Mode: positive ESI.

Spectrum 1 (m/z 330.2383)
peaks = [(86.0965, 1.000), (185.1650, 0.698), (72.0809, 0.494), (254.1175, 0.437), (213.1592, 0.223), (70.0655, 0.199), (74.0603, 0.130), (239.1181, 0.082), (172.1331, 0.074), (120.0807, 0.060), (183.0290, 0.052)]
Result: Main product ions: 185.1650 C10H21N2O+, 86.0965 C5H12N+, 72.0809 C4H10N+. Likely formula C16H31N3O4 ([M+H]+, ion C16H32N3O4+). Observed at 2.4 min.
Ranked candidates for C16H31N3O4 [M+H]+: Leu-Val-Val, CC(C)CC(N)C(=O)NC(C(=O)NC(C(=O)O)C(C)C)C(C)C, p=11% | Ile-Val-Val, CCC(C)C(N)C(=O)NC(C(=O)NC(C(=O)O)C(C)C)C(C)C, p=5% | Val-Ile-Val, CCC(C)C(NC(=O)C(N)C(C)C)C(=O)NC(C(=O)O)C(C)C, p=5% | Val-Leu-Val, CC(C)CC(NC(=O)C(N)C(C)C)C(=O)NC(C(=O)O)C(C)C, p=3% | none of these, p=76%

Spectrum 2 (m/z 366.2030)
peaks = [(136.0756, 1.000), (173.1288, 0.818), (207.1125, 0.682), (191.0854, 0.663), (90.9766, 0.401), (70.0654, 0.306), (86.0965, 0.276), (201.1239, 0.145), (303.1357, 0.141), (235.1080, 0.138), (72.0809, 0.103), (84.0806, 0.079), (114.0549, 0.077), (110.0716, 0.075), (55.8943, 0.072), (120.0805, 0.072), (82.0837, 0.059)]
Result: Assigned ions: 207.1125 C11H15N2O2+, 191.0854 C15H11+, 173.1288 C8H17N2O2+, 136.0756 C8H10NO+. Likely formula C18H27N3O5 ([M+H]+, ion C18H28N3O5+). Observed at 2.4 min.
Ranked candidates for C18H27N3O5 [M+H]+: Ala-Tyr-Leu, CC(C)CC(NC(=O)C(Cc1ccc(O)cc1)NC(=O)C(C)N)C(=O)O, p=5% | Ala-Tyr-Ile, CCC(C)C(NC(=O)C(Cc1ccc(O)cc1)NC(=O)C(C)N)C(=O)O, p=4% | Tyr-Ala-Leu, CC(C)CC(NC(=O)C(C)NC(=O)C(N)Cc1ccc(O)cc1)C(=O)O, p=4% | none of these, p=87%

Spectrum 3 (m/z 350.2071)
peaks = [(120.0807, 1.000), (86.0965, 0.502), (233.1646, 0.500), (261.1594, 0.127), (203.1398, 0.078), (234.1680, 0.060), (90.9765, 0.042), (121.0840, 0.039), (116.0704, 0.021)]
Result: Fragments: 233.1646 C14H21N2O+, 120.0807 C8H10N+, 86.0965 C5H12N+. [M+H]+ of C18H27N3O4; a weak lead is Phe-Ile-Ala, CCC(C)C(NC(=O)C(N)Cc1ccccc1)C(=O)NC(C)C(=O)O or something close to it. Observed at 2.4 min.
Ranked candidates for C18H27N3O4 [M+H]+: Phe-Ile-Ala, CCC(C)C(NC(=O)C(N)Cc1ccccc1)C(=O)NC(C)C(=O)O, p=7% | Leu-Phe-Ala, CC(C)CC(N)C(=O)NC(Cc1ccccc1)C(=O)NC(C)C(=O)O, p=6% | Ile-Phe-Ala, CCC(C)C(N)C(=O)NC(Cc1ccccc1)C(=O)NC(C)C(=O)O, p=4% | Phe-Ala-Ile, CCC(C)C(NC(=O)C(C)NC(=O)C(N)Cc1ccccc1)C(=O)O, p=3% | none of these, p=80%

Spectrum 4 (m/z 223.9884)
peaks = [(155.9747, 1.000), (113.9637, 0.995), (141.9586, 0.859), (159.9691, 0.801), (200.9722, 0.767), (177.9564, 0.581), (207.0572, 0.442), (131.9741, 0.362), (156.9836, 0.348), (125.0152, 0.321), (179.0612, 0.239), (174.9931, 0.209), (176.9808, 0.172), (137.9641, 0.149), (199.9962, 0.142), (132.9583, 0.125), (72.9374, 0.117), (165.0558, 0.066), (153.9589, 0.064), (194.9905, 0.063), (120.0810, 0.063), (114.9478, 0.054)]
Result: Likely inorganic or metal-containing ion. Observed at 2.5 min.

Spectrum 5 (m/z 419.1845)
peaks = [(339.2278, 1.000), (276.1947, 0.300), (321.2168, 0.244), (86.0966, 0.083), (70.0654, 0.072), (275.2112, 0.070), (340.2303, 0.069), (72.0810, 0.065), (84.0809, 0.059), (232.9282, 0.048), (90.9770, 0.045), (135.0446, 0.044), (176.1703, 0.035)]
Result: Precursor loses SO3 to 339.2278. Candidate ion formulas, none certain: C18H31N2O7S+, score 0.53. Under C18H31N2O7S+: main product ions: 339.2278 C18H31N2O4+, 276.1947 C17H26NO2+. Observed at 2.5 min.

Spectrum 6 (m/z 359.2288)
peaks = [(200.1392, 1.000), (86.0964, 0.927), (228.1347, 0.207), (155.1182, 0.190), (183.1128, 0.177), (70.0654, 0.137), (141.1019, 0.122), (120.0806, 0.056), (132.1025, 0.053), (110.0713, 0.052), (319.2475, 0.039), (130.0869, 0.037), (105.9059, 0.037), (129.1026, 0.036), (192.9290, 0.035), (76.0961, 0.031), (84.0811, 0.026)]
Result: Peaks explained: 228.1347 C10H18N3O3+, 200.1392 C9H18N3O2+, 183.1128 C9H15N2O2+, 155.1182 C8H15N2O+, 86.0964 C5H12N+, 70.0654 C4H8N+. [M+H]+ of C16H30N4O5; a weak lead is Asn-Ile-Leu, CCC(C)C(NC(=O)C(N)CC(N)=O)C(=O)NC(CC(C)C)C(=O)O or something close to it. Likely class: Polypeptides. Observed at 2.5 min.

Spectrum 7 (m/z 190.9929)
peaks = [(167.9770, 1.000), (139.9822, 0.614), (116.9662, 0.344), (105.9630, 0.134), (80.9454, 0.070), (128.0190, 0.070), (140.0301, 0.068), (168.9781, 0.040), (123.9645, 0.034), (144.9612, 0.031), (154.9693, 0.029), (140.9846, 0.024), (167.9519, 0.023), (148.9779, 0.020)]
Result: Likely inorganic or metal-containing ion. Observed at 2.5 min.

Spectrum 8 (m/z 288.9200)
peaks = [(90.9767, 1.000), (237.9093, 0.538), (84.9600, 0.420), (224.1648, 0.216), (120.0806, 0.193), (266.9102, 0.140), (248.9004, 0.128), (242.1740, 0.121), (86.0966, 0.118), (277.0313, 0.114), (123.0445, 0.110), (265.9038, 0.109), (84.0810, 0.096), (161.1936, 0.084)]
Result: Likely inorganic or metal-containing ion. Observed at 2.5 min.

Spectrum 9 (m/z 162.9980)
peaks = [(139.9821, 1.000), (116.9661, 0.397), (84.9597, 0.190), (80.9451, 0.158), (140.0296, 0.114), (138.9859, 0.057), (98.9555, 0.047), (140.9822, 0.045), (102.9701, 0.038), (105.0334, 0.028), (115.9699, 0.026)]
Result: Likely inorganic or metal-containing ion. Observed at 2.5 min.

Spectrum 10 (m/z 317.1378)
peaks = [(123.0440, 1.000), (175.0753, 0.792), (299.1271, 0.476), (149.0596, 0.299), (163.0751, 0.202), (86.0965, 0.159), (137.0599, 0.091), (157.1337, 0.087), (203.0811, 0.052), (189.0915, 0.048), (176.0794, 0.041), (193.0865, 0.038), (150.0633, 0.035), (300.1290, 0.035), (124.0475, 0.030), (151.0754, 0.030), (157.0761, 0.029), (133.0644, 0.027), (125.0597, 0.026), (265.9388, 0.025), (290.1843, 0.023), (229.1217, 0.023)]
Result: Precursor loses H2O to 299.1271. Candidate ion formulas, none certain: C12H22N4O4P+, score 0.57. If right, neutral C12H21N4O4P, [M+H]+. Under C12H22N4O4P+: peaks explained: 299.1271 C12H20N4O3P+, 157.1337 C8H17N2O+, 86.0965 C5H12N+. Observed at 2.5 min.

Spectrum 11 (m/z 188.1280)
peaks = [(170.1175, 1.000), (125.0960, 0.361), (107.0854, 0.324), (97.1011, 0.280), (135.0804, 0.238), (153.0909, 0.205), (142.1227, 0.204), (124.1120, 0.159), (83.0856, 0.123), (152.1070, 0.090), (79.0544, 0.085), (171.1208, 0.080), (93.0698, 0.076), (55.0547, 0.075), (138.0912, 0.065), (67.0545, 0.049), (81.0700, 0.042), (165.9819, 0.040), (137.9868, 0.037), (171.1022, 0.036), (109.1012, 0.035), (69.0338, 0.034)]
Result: Precursor loses H2O to 170.1175, H2O + NH3 to 153.0909, CH2O2 to 142.1227, CH2O2 + H2O to 124.1120. Assigned ions: 170.1175 C9H16NO2+, 153.0909 C9H13O2+, 135.0804 C9H11O+, 125.0960 C8H13O+, 107.0854 C8H11+, 97.1011 C7H13+. Tentatively 9-amino-9-oxononanoic acid, NC(=O)CCCCCCCC(=O)O (C9H17NO3, [M+H]+). Observed at 2.6 min.
Ranked candidates for C9H17NO3 [M+H]+: 9-amino-9-oxononanoic acid, NC(=O)CCCCCCCC(=O)O, p=52% | 8-amino-7-oxononanoic acid, CC(N)C(=O)CCCCCC(=O)O, p=7% | 8-amino-2-methyl-8-oxooctanoic acid, CC(CCCCCC(N)=O)C(=O)O, p=5% | none of these, p=36%

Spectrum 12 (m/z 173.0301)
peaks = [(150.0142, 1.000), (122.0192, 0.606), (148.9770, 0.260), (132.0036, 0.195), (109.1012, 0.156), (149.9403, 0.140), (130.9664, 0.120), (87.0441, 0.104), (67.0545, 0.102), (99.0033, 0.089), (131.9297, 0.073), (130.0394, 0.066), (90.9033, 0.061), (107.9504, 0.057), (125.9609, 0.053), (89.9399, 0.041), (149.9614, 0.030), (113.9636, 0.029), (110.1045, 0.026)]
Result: Likely inorganic or metal-containing ion. A better scan would help confirm this. Observed at 2.6 min.

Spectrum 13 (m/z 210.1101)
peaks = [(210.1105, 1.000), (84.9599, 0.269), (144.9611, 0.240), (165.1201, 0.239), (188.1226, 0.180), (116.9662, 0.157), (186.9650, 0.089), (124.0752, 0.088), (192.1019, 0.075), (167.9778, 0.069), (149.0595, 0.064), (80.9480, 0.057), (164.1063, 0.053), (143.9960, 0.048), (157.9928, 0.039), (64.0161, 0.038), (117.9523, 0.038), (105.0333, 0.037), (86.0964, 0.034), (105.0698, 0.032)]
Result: Likely inorganic or metal-containing ion. A better scan would help confirm this. Observed at 2.6 min.

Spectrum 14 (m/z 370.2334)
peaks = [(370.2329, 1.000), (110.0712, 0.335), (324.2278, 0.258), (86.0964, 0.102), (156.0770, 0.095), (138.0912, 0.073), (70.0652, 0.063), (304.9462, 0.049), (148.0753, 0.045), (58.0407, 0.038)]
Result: Precursor loses CH2O2 to 324.2278. Tentative composition C18H32N3O5+. A better scan would help confirm this. Observed at 2.6 min.

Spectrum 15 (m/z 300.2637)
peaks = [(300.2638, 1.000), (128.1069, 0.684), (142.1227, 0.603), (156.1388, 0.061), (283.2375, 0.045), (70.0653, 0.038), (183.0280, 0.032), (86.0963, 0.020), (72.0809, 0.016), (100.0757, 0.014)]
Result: Tentative composition C16H34N3O2+. A better scan would help confirm this. Observed at 2.6 min.

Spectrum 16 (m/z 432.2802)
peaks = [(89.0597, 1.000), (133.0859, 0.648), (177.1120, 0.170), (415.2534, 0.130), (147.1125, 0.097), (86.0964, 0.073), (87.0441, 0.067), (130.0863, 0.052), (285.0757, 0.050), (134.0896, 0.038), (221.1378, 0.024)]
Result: Precursor loses NH3 to 415.2534. Peaks explained: 415.2534 C18H39O10+, 177.1120 C8H17O4+, 133.0859 C6H13O3+, 89.0597 C4H9O2+, 87.0441 C4H7O2+. Likely Nonaethylene glycol, OCCOCCOCCOCCOCCOCCOCCOCCOCCO (C18H38O10, [M+NH4]+). Observed at 2.6 min.
Ranked candidates for C18H38O10 [M+NH4]+: Nonaethylene glycol, OCCOCCOCCOCCOCCOCCOCCOCCOCCO, p=86% | none of these, p=14%

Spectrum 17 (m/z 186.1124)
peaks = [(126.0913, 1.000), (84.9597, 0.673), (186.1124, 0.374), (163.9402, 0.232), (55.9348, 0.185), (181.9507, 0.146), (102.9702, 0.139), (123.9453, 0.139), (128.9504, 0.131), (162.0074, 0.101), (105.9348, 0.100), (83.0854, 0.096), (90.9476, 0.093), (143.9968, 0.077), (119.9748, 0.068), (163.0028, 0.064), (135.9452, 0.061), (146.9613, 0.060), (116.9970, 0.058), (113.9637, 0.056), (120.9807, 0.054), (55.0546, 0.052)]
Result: Precursor loses C2H4O2 to 126.0913. Assigned ions: 126.0913 C7H12NO+, 83.0854 C6H11+, 55.0546 C4H7+. Likely formula C9H15NO3 ([M+H]+, ion C9H16NO3+). Some main peaks are unassigned, so the spectrum may be mixed. Observed at 2.6 min.

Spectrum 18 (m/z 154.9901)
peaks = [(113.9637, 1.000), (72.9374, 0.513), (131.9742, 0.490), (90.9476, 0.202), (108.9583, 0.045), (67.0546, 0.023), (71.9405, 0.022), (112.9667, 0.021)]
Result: Likely inorganic or metal-containing ion. Observed at 2.6 min.

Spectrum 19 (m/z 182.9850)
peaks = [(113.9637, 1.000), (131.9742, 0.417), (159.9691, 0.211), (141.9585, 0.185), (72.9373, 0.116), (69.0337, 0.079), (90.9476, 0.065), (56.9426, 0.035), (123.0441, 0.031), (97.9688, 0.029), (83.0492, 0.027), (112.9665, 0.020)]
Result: Likely inorganic or metal-containing ion. Observed at 2.6 min.

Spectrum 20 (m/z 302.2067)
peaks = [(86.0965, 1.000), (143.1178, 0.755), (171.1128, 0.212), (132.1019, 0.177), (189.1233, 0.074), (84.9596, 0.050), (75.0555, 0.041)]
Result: [M+H]+ of C14H27N3O4; a weak lead is Gly-Leu-Ile, CCC(C)C(NC(=O)C(CC(C)C)NC(=O)CN)C(=O)O or something close to it. Observed at 2.7 min.
Ranked candidates for C14H27N3O4 [M+H]+: Gly-Ile-Ile, CCC(C)C(NC(=O)C(NC(=O)CN)C(C)CC)C(=O)O, p=17% | Gly-Leu-Ile, CCC(C)C(NC(=O)C(CC(C)C)NC(=O)CN)C(=O)O, p=5% | Gly-Ile-Leu, CCC(C)C(NC(=O)CN)C(=O)NC(CC(C)C)C(=O)O, p=4% | none of these, p=74%

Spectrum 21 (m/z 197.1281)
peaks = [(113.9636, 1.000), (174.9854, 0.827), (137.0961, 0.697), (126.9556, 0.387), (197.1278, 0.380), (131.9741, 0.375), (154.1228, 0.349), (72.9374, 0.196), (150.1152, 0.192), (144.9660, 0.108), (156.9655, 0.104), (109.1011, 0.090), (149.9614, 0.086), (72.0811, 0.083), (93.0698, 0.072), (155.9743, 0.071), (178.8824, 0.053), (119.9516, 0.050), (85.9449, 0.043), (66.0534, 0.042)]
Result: Precursor loses HNCO to 154.1228. Assigned ions: 154.1228 C9H16NO+, 137.0961 C9H13O+, 109.1011 C8H13+. Tentative composition C10H17N2O2+. Some main peaks are unassigned, so the spectrum may be mixed. Observed at 2.7 min.

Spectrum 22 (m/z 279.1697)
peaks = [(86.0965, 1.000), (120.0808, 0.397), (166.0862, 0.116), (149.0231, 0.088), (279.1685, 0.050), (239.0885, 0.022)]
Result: Main product ions: 120.0808 C8H10N+, 86.0965 C5H12N+. Likely H-Leu-Phe-OH, CC(C)CC(N)C(=O)NC(Cc1ccccc1)C(=O)O or a close isomer (C15H22N2O3, [M+H]+). Observed at 2.7 min.
Ranked candidates for C15H22N2O3 [M+H]+: H-Leu-Phe-OH, CC(C)CC(N)C(=O)NC(Cc1ccccc1)C(=O)O, p=44% | H-Ile-Phe, CCC(C)C(N)C(=O)NC(Cc1ccccc1)C(=O)O, p=6% | none of these, p=50%

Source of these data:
Source: Mus musculus
Mass spectrometer: Q Exactive
Preparation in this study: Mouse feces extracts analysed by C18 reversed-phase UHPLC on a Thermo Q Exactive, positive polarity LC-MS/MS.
Sample metadata: material: feces; genotype: Fpr1 knockout; medium: high-fat diet
Study: SEED - Fpr1
Tags: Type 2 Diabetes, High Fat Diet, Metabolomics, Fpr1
